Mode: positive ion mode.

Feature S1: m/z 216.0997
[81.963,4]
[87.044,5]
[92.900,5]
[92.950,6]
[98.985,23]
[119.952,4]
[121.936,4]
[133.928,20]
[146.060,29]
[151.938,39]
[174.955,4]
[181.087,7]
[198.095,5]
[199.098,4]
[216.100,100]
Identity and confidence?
Ion formula probably C11H15NNaO2+. This scan alone may not settle the call. It comes off at 220 s.

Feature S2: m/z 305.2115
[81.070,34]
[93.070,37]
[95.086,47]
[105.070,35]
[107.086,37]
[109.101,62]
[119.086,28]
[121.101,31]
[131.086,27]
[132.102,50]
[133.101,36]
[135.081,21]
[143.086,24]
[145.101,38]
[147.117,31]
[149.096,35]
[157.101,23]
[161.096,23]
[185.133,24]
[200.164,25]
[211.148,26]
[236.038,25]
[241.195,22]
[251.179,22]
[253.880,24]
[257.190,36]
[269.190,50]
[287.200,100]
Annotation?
C19H29O3+; most likely C19H28O3 as [M+H]+. No structure assigned. It comes off at 243 s.
Chance of each structure for C19H28O3 [M+H]+: 0.14 11-Ketoandrosterone, CC12CC(=O)C3C(CCC4CC(O)CCC43C)C1CCC2=O | 0.86 not listed
Fragment ions: 287.200 C19H27O2+ (loss of H2O) | 269.190 C19H25O+ (loss of 2 H2O) | 257.190 C18H25O+ (loss of CH4O2) | 251.179 C19H23+ (loss of 3 H2O) | 241.195 C18H25+ (loss of CH2O2 + H2O) | 211.148 C16H19+ (loss of C3H10O3) | 185.133 C14H17+ | 161.096 C11H13O+ | 157.101 C12H13+ | 149.096 C10H13O+ | 147.117 C11H15+ | 145.101 C11H13+ | 143.086 C11H11+ | 135.081 C9H11O+ | 133.101 C10H13+ | 131.086 C10H11+ | 121.101 C9H13+ | 119.086 C9H11+ | 109.101 C8H13+ | 107.086 C8H11+ | 105.070 C8H9+ | 95.086 C7H11+ | 93.070 C7H9+ | 81.070 C6H9+

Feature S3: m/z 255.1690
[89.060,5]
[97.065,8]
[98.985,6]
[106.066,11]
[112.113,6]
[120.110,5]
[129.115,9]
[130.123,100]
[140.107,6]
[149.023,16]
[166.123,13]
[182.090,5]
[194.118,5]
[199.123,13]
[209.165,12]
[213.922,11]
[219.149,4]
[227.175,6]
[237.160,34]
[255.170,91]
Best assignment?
Ion formula probably C13H23N2O3+. It comes off at 220 s.
Fragment ions: 255.170 C13H23N2O3+ (precursor) | 237.160 C13H21N2O2+ (loss of H2O) | 227.175 C12H23N2O2+ (loss of CO) | 219.149 C13H19N2O+ (loss of 2 H2O) | 209.165 C12H21N2O+ (loss of CH2O2) | 194.118 C11H16NO2+ (loss of C2H7NO) | 166.123 C10H16NO+ (loss of C3H7NO2) | 140.107 C8H14NO+ | 130.123 C7H16NO+ | 112.113 C7H14N+ | 106.066 C7H8N+ | 97.065 C6H9O+

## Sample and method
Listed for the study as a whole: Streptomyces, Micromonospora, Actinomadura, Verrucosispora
MS platform: Q Exactive
Extract: ethyl acetate
Strain: PTE-017
Method: Q Exactive, C18, positive mode
Medium: medium A1
Material: bacterial culture crude extract
Time: 7 days
Title: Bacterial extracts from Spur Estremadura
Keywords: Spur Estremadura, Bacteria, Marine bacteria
